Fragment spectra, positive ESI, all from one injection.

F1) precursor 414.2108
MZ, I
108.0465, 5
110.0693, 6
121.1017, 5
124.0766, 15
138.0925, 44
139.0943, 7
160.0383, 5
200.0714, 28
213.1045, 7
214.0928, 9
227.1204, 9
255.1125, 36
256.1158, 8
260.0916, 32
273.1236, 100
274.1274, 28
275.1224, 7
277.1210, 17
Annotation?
Ion formula probably C20H32NO8+. Another ion of the same compound would help confirm this. RT = 202 s.
Peak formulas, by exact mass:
  121.1017 = C9H13+
  124.0766 = C7H10NO+
  138.0925 = C8H12NO+
  160.0383 = C9H6NO2+
  200.0714 = C12H10NO2+
  214.0928 = C6H16NO7+

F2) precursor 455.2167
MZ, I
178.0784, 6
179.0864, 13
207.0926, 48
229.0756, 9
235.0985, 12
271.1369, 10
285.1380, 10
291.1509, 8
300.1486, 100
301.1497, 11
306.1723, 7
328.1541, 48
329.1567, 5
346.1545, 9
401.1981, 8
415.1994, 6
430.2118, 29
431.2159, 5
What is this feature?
Probably not a sample metabolite as such: calcium adduct ion, CaC18H39O10+. RT = 345 s

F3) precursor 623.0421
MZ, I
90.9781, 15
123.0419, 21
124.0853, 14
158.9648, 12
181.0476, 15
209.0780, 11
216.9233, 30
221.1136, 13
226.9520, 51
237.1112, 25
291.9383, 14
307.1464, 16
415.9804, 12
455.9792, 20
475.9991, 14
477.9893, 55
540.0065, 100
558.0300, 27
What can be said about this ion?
Reads as inorganic or metal-containing ion. This scan alone may not settle the call. RT = 641 s

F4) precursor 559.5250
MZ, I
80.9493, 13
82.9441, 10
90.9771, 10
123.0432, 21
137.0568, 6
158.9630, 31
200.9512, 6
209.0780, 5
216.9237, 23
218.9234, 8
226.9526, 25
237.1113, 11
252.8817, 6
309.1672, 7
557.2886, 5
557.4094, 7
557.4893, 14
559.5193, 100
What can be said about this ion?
Reads as inorganic or metal-containing ion. RT = 648 s

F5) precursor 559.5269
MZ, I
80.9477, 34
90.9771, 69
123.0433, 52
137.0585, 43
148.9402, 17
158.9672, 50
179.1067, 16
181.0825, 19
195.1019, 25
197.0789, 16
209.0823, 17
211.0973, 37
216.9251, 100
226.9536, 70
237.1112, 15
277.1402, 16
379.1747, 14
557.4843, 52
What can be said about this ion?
Reads as inorganic or metal-containing ion. This scan alone may not settle the call. RT = 650 s

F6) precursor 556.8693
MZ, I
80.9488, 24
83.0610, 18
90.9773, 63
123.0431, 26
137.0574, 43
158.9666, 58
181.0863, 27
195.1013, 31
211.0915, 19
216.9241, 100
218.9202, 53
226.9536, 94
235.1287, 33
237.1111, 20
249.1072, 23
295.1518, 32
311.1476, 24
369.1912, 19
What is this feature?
Reads as inorganic or metal-containing ion. This scan alone may not settle the call. RT = 656 s

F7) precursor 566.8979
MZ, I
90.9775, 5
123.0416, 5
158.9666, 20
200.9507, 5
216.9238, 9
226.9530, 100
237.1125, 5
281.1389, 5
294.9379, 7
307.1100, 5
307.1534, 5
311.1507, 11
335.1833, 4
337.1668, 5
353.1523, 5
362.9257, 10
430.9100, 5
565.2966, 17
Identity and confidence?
Reads as inorganic or metal-containing ion. This scan alone may not settle the call. RT = 683 s

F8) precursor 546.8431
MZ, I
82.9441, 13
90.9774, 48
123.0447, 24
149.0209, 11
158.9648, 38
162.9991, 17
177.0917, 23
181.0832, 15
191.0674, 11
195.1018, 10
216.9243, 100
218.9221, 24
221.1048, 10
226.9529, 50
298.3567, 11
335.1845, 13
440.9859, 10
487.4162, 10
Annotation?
Reads as inorganic or metal-containing ion. This scan alone may not settle the call. RT = 698 s

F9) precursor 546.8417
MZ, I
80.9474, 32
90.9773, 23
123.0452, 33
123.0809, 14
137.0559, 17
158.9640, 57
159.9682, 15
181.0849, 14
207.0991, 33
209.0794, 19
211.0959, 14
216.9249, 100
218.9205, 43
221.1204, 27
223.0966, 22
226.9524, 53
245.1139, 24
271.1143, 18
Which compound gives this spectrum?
Reads as inorganic or metal-containing ion. This scan alone may not settle the call. RT = 704 s

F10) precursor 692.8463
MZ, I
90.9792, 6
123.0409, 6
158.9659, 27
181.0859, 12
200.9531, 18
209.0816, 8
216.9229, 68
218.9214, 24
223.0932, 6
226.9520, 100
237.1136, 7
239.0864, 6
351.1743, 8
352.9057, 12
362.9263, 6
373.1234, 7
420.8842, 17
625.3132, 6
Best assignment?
Reads as inorganic or metal-containing ion. RT = 711 s

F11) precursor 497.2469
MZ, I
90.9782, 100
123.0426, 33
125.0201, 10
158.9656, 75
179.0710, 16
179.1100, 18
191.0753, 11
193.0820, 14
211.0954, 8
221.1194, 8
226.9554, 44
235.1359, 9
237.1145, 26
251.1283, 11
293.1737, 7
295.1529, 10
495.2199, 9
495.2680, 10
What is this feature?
Probably not a sample metabolite as such: magnesium adduct ion, MgC18H39N3O11+. RT = 721 s

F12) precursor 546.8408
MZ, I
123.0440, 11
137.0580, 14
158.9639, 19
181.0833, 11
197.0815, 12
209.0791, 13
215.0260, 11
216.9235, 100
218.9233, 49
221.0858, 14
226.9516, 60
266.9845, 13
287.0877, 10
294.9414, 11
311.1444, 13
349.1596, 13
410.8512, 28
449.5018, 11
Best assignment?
Reads as inorganic or metal-containing ion. This scan alone may not settle the call. RT = 723 s

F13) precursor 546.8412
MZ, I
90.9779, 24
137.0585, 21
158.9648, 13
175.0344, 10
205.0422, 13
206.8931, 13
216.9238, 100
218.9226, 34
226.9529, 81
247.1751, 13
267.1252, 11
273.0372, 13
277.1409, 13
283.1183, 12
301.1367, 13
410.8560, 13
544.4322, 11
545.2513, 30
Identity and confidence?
Reads as inorganic or metal-containing ion. This scan alone may not settle the call. RT = 727 s

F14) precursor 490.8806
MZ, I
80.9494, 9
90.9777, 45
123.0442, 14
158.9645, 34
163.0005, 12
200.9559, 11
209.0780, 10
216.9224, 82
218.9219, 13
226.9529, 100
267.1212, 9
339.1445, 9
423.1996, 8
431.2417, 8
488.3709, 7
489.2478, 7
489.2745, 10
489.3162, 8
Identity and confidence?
Reads as inorganic or metal-containing ion. RT = 729 s

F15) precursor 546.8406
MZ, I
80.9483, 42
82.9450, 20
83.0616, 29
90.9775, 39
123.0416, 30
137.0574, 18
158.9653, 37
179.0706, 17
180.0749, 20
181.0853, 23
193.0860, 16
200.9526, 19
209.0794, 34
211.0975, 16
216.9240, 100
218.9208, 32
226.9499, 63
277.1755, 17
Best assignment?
Reads as inorganic or metal-containing ion. This scan alone may not settle the call. RT = 733 s

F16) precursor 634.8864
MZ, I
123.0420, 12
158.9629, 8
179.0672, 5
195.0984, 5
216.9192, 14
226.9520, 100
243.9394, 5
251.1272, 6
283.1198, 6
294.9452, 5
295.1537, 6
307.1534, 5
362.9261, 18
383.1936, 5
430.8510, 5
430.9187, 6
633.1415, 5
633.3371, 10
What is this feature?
Reads as inorganic or metal-containing ion. This scan alone may not settle the call. RT = 734 s

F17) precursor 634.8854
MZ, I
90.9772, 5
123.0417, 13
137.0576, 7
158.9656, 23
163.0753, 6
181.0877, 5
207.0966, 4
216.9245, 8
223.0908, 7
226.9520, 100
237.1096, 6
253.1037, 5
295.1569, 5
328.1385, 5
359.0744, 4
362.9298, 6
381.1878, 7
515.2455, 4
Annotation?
Reads as inorganic or metal-containing ion. This scan alone may not settle the call. RT = 737 s

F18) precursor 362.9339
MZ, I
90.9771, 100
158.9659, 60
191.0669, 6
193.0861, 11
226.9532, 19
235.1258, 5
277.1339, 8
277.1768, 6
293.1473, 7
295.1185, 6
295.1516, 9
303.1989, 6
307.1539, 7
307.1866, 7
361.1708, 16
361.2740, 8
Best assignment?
Probably not a sample metabolite as such: salt cluster ion, C2H9O10SNa6+. RT = 738 s

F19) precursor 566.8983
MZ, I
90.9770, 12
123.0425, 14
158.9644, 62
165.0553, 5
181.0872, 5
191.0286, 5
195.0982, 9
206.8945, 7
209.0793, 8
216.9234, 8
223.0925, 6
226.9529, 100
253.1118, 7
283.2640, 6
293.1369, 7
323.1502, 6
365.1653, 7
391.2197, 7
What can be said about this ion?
Reads as inorganic or metal-containing ion. This scan alone may not settle the call. RT = 745 s

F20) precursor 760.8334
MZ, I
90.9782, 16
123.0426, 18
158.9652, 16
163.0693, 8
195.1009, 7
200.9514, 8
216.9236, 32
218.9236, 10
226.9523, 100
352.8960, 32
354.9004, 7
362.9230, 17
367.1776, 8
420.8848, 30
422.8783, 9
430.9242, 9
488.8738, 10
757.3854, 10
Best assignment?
Probably not a sample metabolite as such: salt cluster ion, C10H10O20ClNa12+. RT = 756 s

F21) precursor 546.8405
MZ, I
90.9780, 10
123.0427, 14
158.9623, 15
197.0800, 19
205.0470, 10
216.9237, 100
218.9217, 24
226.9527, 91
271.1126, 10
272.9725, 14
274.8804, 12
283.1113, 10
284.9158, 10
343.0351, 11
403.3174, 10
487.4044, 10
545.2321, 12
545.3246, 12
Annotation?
Reads as inorganic or metal-containing ion. This scan alone may not settle the call. RT = 761 s

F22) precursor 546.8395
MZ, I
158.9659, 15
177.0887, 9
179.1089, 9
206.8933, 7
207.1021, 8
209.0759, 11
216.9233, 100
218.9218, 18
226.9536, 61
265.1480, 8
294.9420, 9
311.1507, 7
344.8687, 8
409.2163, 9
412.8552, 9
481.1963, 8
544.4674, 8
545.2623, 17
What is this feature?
Reads as inorganic or metal-containing ion. This scan alone may not settle the call. RT = 763 s

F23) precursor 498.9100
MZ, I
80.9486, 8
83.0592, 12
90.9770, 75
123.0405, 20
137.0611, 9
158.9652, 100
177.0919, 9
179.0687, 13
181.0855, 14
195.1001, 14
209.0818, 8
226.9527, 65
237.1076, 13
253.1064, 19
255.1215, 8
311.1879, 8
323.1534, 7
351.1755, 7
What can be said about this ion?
Reads as inorganic or metal-containing ion. This scan alone may not settle the call. RT = 765 s

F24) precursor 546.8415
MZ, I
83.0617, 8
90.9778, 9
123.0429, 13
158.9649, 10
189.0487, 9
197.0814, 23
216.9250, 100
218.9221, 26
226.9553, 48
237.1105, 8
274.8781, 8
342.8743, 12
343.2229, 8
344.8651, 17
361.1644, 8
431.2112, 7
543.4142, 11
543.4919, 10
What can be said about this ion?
Reads as inorganic or metal-containing ion. This scan alone may not settle the call. RT = 765 s

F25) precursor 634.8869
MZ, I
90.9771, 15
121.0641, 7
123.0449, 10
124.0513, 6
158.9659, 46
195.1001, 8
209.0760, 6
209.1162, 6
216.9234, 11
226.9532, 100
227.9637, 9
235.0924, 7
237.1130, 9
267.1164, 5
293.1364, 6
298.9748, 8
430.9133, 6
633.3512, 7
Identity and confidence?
Reads as inorganic or metal-containing ion. This scan alone may not settle the call. RT = 768 s

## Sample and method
Organism: Homo sapiens
MS platform: maXis
Preparation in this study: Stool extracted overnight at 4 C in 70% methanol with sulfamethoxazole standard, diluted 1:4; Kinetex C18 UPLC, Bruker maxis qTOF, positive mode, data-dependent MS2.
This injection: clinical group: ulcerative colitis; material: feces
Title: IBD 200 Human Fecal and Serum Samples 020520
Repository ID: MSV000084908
